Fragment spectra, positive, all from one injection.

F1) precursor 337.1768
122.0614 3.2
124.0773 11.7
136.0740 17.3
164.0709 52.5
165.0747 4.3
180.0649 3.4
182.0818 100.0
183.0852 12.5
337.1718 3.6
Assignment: C17H25N2O5+; most likely C17H24N2O5 as [M+H]+. No structure assigned. This scan alone may not settle the call. It comes off at 2.7 min.
Peak formulas, by exact mass: 164.0709 = C9H10NO2+; 182.0818 = C9H12NO3+; 337.1718 = C17H25N2O5+ precursor

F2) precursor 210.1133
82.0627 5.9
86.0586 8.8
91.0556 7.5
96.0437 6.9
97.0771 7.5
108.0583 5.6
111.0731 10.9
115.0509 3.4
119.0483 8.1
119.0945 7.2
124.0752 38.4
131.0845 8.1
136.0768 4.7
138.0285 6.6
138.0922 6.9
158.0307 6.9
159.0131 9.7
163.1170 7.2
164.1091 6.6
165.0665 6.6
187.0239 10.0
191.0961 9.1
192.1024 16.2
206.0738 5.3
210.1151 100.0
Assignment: Precursor loses H2O to 192.1024. Ranked ion formulas (unconfirmed): C11H16NO3+ 0.84. Top candidate: [M+H]+ of C11H15NO3. If C11H16NO3+: fragment formulas: 192.1024 C11H14NO2+, 138.0922 C8H12NO+, 131.0845 C10H11+, 124.0752 C7H10NO+, 119.0483 C8H7O+, 96.0437 C5H6NO+. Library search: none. It comes off at 2.7 min.

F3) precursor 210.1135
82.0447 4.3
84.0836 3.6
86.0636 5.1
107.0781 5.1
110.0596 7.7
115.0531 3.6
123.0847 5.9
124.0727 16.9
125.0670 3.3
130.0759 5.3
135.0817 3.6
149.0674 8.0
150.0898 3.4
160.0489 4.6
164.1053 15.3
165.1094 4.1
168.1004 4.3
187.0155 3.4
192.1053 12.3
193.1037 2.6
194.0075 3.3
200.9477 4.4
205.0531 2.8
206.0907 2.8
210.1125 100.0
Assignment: Best ion formula, uncertain: C11H16NO3+. This scan alone may not settle the call. It comes off at 2.7 min.

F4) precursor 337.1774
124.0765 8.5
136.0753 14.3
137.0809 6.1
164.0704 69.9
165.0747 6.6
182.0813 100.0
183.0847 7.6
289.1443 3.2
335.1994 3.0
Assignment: Best ion formula, uncertain: C17H25N2O5+. This scan alone may not settle the call. It comes off at 2.7 min.
Peak formulas, by exact mass: 124.0765 = C7H10NO+; 136.0753 = C8H10NO+; 164.0704 = C9H10NO2+; 182.0813 = C9H12NO3+

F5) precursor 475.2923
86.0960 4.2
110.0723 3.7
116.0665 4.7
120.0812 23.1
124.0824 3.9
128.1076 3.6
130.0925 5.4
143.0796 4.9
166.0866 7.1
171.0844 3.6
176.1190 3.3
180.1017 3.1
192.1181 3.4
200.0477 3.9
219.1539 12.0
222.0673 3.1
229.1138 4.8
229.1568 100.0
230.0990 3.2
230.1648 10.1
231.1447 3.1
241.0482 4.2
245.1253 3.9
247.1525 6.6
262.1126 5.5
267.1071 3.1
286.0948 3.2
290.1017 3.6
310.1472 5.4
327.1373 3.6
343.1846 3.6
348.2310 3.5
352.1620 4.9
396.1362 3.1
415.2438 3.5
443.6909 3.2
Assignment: Best ion formula, uncertain: C25H39N4O5+. It comes off at 2.7 min.
Peak formulas, by exact mass: 86.0960 = C5H12N+; 120.0812 = C8H10N+; 166.0866 = C9H12NO2+; 230.1648 = C14H20N3+; 241.0482 = C14H9O4+

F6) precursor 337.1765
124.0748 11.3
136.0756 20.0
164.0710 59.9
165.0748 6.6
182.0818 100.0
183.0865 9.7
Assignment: C17H25N2O5+; most likely C17H24N2O5 as [M+H]+. No structure assigned. This scan alone may not settle the call. It comes off at 2.7 min.
Peak formulas, by exact mass: 124.0748 = C7H10NO+; 136.0756 = C8H10NO+; 164.0710 = C9H10NO2+; 182.0818 = C9H12NO3+

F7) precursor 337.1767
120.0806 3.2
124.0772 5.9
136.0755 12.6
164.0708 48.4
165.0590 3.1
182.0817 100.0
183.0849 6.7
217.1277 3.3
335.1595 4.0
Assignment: C17H25N2O5+; most likely C17H24N2O5 as [M+H]+. No structure assigned. This scan alone may not settle the call. It comes off at 2.7 min.
Peak formulas, by exact mass: 136.0755 = C8H10NO+; 164.0708 = C9H10NO2+; 182.0817 = C9H12NO3+

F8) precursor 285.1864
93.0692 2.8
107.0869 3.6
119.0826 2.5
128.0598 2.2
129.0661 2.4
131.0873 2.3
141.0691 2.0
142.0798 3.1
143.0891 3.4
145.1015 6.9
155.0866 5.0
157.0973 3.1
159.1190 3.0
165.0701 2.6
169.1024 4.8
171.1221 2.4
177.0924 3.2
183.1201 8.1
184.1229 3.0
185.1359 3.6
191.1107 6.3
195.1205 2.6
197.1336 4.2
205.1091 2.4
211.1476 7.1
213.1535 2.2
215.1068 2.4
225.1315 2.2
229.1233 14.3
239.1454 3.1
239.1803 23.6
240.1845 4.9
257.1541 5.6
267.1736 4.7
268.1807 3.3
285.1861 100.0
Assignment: Ion formula C19H25O2+; adduct and structure open. This scan alone may not settle the call. It comes off at 2.7 min.
Peak formulas, by exact mass: 93.0692 = C7H9+; 141.0691 = C11H9+; 145.1015 = C11H13+; 197.1336 = C15H17+ loss of C4H8O2; 211.1476 = C16H19+ loss of C3H6O2; 215.1068 = C14H15O2+ loss of C5H10; 229.1233 = C15H17O2+ loss of C4H8; 239.1803 = C18H23+ loss of CH2O2; 257.1541 = C17H21O2+ loss of C2H4; 267.1736 = C19H23O+ loss of H2O; 268.1807 = C19H24O+•; 285.1861 = C19H25O2+ precursor

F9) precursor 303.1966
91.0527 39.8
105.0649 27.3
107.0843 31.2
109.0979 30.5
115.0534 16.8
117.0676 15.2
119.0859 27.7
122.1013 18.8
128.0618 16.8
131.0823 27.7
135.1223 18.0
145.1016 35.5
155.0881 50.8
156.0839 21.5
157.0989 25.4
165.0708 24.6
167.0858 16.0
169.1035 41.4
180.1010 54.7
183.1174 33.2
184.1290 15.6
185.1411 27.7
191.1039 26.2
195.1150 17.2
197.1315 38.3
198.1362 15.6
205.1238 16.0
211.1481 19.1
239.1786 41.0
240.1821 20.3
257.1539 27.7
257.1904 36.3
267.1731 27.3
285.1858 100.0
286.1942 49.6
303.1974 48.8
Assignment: Ion formula C19H27O3+; adduct and structure open. It comes off at 2.7 min.

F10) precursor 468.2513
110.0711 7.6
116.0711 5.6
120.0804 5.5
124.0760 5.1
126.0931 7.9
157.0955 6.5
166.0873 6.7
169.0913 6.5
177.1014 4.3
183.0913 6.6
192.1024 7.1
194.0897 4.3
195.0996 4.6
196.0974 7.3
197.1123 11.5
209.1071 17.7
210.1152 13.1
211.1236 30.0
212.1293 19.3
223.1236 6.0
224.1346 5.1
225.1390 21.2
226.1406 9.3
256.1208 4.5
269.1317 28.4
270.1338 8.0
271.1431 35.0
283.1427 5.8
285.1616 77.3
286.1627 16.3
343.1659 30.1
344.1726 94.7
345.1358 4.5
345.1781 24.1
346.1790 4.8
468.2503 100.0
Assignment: By mass alone: 124.0760 C7H10NO+, 120.0804 C8H10N+, 116.0711 C5H10NO2+. No confident formula. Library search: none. It comes off at 2.8 min.

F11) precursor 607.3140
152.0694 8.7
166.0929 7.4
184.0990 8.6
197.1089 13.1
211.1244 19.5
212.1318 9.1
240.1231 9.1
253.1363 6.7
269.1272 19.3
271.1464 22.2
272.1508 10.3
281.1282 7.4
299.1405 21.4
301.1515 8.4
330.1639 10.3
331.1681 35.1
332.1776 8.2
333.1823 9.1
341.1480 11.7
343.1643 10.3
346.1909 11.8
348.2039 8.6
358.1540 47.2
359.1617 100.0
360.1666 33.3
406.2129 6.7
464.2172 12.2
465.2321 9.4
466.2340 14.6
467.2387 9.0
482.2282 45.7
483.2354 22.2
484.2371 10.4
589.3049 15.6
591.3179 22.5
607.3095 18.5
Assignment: Best ion formula, uncertain: C33H43N4O7+. It comes off at 2.8 min.
Peak formulas, by exact mass: 240.1231 = C12H18NO4+; 269.1272 = C16H17N2O2+; 271.1464 = C21H19+; 281.1282 = C17H17N2O2+; 299.1405 = C17H19N2O3+; 301.1515 = C12H21N4O5+; 330.1639 = C14H24N3O6+; 331.1681 = C23H23O2+; 341.1480 = C19H21N2O4+; 343.1643 = C19H23N2O4+; 346.1909 = C22H24N3O+; 358.1540 = C22H20N3O2+; 406.2129 = C24H28N3O3+; 464.2172 = C26H30N3O5+; 465.2321 = C22H33N4O7+; 482.2282 = C26H32N3O6+; 483.2354 = C28H35O7+; 589.3049 = C33H41N4O6+ loss of H2O; 607.3095 = C33H43N4O7+ precursor

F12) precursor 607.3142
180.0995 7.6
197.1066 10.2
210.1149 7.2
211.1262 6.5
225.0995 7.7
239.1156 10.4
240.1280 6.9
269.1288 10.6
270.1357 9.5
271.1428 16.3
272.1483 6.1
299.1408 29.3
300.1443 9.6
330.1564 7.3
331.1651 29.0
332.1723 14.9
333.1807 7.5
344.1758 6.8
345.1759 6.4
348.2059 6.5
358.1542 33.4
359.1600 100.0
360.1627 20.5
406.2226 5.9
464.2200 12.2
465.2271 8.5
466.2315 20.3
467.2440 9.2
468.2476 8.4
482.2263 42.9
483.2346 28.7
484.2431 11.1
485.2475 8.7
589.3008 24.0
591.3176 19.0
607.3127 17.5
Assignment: Best ion formula, uncertain: C33H43N4O7+. It comes off at 2.8 min.
Peak formulas, by exact mass: 197.1066 = C13H13N2+; 239.1156 = C12H17NO4+•; 269.1288 = C16H17N2O2+; 271.1428 = C16H19N2O2+; 331.1651 = C18H23N2O4+; 333.1807 = C18H25N2O4+; 344.1758 = C22H22N3O+; 345.1759 = C14H25N4O6+; 348.2059 = C22H26N3O+; 358.1542 = C22H20N3O2+; 359.1600 = C19H23N2O5+; 406.2226 = C22H32NO6+; 465.2271 = C28H33O6+; 466.2315 = C26H32N3O5+; 467.2440 = C28H35O6+; 468.2476 = C26H34N3O5+; 482.2263 = C26H32N3O6+; 483.2346 = C28H35O7+; 484.2431 = C26H34N3O6+; 589.3008 = C33H41N4O6+ loss of H2O; 607.3127 = C33H43N4O7+ precursor

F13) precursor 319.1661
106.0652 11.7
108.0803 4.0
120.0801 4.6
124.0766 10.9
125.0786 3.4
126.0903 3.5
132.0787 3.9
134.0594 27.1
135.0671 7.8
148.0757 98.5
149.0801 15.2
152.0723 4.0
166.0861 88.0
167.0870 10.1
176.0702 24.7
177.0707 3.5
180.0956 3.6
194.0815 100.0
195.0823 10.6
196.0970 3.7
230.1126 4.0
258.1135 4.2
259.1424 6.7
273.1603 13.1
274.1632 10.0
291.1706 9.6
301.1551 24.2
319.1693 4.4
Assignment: C17H23N2O4+; most likely C17H22N2O4 as [M+H]+. No structure assigned. It comes off at 2.8 min.
Peak formulas, by exact mass: 106.0652 = C7H8N+; 120.0801 = C8H10N+; 124.0766 = C7H10NO+; 134.0594 = C8H8NO+; 148.0757 = C9H10NO+; 166.0861 = C9H12NO2+; 176.0702 = C10H10NO2+; 194.0815 = C10H12NO3+; 258.1135 = C15H16NO3+ loss of C2H7NO; 259.1424 = C15H19N2O2+ loss of C2H4O2; 273.1603 = C16H21N2O2+ loss of CH2O2; 291.1706 = C16H23N2O3+ loss of CO; 301.1551 = C17H21N2O3+ loss of H2O

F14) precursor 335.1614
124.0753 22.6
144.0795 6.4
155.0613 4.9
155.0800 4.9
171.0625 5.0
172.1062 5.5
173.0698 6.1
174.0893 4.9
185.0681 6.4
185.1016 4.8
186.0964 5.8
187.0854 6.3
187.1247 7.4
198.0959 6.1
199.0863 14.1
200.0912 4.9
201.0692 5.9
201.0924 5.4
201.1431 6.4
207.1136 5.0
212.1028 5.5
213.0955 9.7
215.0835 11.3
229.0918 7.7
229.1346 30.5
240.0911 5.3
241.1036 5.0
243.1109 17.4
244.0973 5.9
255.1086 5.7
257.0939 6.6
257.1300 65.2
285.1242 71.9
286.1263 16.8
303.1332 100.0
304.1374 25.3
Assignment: C17H23N2O5+; most likely C17H22N2O5 as [M+H]+. No structure assigned. It comes off at 2.8 min.
Peak formulas, by exact mass: 124.0753 = C7H10NO+; 173.0698 = C10H9N2O+; 187.0854 = C11H11N2O+; 199.0863 = C12H11N2O+; 201.0692 = C16H9+; 207.1136 = C11H15N2O2+; 229.1346 = C14H17N2O+; 243.1109 = C14H15N2O2+ loss of C3H8O3; 244.0973 = C14H14NO3+ loss of C3H9NO2; 257.1300 = C15H17N2O2+ loss of C2H6O3; 285.1242 = C16H17N2O3+ loss of CH6O2; 303.1332 = C16H19N2O4+ loss of CH4O

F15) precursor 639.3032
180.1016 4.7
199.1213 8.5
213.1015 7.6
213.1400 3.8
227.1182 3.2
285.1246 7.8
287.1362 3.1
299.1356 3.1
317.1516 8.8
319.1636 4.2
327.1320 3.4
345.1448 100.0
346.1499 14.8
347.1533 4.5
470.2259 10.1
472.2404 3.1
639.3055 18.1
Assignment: C33H43N4O9+; most likely C33H42N4O9 as [M+H]+. No structure assigned. It comes off at 2.8 min.
Peak formulas, by exact mass: 180.1016 = C10H14NO2+; 213.1015 = C13H13N2O+; 285.1246 = C16H17N2O3+; 319.1636 = C17H23N2O4+; 345.1448 = C18H21N2O5+; 639.3055 = C33H43N4O9+ precursor

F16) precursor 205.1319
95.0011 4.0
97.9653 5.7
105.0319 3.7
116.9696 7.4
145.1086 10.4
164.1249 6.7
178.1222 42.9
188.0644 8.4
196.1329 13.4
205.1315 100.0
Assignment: Ion formula C10H18N2NaO+; adduct and structure open. This scan alone may not settle the call. It comes off at 2.8 min.
